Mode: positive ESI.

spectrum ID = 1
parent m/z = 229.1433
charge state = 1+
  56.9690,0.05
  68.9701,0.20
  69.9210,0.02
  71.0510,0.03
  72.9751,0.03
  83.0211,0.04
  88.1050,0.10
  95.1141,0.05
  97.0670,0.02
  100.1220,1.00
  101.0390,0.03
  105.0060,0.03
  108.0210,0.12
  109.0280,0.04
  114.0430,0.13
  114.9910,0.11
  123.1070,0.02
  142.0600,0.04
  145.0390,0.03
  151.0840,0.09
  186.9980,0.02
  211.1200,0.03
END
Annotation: Best ion formula, uncertain: C12H21O4+. Another ion of the same compound would help confirm this. Some main peaks are unassigned, so the spectrum may be mixed. Retention 36.2 min.

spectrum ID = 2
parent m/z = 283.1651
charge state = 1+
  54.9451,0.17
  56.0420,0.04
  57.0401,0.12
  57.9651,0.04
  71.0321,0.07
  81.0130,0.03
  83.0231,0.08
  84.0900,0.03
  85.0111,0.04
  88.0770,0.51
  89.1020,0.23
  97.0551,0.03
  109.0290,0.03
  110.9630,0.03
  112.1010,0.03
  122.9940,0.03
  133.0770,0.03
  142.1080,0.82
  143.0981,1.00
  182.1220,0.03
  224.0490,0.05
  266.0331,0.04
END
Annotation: Best ion formula, uncertain: C14H23N2O4+. This scan alone may not settle the call. Some main peaks are unassigned, so the spectrum may be mixed. Retention 36.2 min.

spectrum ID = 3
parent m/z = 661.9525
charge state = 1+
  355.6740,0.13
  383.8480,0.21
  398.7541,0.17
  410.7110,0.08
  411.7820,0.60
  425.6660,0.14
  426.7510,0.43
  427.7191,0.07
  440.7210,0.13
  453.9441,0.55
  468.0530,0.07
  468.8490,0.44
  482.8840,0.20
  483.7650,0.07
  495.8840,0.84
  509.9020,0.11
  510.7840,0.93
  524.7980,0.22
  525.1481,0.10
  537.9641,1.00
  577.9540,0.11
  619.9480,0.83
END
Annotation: Reads as inorganic or metal-containing ion. Retention 36.2 min.

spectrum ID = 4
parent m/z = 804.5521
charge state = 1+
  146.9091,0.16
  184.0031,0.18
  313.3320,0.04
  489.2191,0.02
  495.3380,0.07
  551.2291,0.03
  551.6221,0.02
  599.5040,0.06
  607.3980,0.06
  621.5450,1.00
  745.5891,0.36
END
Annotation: Likely formula C44H80NO8P ([M+Na]+, ion C44H80NNaO8P+). Class: Glycerophospholipids. This scan alone may not settle the call. Retention 36.2 min.
Peak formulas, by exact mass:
- 621.5450 = C39H73O5+

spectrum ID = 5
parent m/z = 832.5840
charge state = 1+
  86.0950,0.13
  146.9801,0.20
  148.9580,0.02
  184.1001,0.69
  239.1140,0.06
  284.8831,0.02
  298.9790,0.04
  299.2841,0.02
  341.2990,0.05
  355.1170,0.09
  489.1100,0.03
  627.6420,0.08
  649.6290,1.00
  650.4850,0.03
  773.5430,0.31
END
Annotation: Best ion formula, uncertain: C46H84NNaO8P+. This scan alone may not settle the call. Retention 36.2 min.

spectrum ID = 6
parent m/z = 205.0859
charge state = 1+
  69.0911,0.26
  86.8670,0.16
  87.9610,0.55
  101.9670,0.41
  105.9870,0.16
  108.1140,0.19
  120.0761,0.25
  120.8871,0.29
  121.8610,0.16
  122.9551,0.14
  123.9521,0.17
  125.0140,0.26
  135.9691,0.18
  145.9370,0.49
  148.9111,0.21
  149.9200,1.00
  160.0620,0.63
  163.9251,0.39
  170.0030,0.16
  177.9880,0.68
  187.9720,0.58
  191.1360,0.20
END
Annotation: Best ion formula, uncertain: C12H13O3+. Some main peaks are unassigned, so the spectrum may be mixed. Retention 36.2 min.

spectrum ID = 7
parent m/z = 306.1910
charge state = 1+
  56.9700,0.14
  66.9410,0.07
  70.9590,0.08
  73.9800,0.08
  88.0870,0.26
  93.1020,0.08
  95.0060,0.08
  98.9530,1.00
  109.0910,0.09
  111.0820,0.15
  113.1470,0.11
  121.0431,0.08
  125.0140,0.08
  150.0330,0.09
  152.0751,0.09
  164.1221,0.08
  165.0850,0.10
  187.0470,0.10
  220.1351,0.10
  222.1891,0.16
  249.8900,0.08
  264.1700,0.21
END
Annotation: Unknown. Retention 36.2 min.

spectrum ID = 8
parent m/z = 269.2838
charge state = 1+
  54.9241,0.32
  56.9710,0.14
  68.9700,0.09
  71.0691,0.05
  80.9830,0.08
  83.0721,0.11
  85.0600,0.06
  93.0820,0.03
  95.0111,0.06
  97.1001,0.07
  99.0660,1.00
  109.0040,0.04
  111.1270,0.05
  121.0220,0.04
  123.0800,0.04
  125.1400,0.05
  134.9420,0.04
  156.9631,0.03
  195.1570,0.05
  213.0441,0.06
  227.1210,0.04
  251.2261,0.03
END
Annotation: Best ion formula, uncertain: C18H37O+. Some main peaks are unassigned, so the spectrum may be mixed. Retention 36.2 min.

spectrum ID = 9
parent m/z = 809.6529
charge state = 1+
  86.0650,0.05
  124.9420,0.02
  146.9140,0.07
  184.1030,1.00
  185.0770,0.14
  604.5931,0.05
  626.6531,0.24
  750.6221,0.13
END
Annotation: Best ion formula, uncertain: C47H90N2O6P+. This scan alone may not settle the call. Some main peaks are unassigned, so the spectrum may be mixed. Retention 36.2 min.

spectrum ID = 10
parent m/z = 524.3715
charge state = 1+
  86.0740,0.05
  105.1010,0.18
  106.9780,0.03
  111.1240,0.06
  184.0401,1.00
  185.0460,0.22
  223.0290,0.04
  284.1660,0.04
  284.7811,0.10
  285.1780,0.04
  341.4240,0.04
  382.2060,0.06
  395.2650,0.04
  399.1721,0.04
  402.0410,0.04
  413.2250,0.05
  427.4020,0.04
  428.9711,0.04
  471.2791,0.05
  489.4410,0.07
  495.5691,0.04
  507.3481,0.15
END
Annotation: Ion formula C26H55NO7P+; adduct and structure open. This scan alone may not settle the call. Retention 36.2 min.

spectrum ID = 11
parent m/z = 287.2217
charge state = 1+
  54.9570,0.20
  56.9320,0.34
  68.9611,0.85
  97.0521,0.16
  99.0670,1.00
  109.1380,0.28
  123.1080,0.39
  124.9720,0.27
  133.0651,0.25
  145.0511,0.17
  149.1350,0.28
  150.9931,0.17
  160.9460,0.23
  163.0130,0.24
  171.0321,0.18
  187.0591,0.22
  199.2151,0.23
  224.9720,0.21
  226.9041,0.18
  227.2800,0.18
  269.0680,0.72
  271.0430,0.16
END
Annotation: Best ion formula, uncertain: C16H31O4+. Some main peaks are unassigned, so the spectrum may be mixed. Retention 36.2 min.

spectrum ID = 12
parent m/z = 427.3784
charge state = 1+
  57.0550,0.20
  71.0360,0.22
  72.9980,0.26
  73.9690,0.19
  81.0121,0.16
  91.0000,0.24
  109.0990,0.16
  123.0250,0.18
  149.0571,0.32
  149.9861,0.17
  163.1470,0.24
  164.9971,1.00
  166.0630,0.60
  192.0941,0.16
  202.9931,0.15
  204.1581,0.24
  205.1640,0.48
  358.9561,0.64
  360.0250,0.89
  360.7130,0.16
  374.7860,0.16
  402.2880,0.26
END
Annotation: Best ion formula, uncertain: C26H51O4+. Some main peaks are unassigned, so the spectrum may be mixed. Retention 36.2 min.

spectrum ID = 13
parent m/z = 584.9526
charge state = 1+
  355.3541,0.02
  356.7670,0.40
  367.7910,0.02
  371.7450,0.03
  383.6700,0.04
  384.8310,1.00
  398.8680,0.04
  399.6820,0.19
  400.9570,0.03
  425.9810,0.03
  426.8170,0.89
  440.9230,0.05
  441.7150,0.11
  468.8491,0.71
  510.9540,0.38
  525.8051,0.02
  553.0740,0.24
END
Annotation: Reads as inorganic or metal-containing ion. Retention 36.2 min.

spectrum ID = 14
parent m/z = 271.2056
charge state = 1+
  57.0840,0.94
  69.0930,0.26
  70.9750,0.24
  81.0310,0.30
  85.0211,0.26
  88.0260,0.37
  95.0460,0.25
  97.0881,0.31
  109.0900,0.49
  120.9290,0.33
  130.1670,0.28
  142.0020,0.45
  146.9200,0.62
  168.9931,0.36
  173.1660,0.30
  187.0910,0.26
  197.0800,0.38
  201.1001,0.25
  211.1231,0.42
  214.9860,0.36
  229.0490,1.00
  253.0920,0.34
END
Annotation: Not annotated. Retention 36.2 min.

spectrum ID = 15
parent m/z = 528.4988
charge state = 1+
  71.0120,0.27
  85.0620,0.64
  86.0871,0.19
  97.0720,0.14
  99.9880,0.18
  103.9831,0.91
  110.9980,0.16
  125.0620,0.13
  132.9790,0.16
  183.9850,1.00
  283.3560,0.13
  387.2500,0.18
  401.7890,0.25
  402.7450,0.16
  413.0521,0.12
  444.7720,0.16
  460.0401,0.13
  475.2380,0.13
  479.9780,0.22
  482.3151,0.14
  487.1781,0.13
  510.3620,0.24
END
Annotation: Best ion formula, uncertain: C32H66NO4+. Some main peaks are unassigned, so the spectrum may be mixed. Retention 36.2 min.

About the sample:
Sample origin: Homo sapiens
MS platform: Orbitrap Eclipse
Study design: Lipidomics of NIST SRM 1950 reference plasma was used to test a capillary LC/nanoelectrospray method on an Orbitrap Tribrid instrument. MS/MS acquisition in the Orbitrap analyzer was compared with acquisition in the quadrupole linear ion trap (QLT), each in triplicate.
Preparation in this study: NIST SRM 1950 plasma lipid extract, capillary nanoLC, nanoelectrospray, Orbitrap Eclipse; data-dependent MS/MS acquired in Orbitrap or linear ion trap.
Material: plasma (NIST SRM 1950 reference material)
Method: MS/MS in quadrupole linear ion trap
Dataset: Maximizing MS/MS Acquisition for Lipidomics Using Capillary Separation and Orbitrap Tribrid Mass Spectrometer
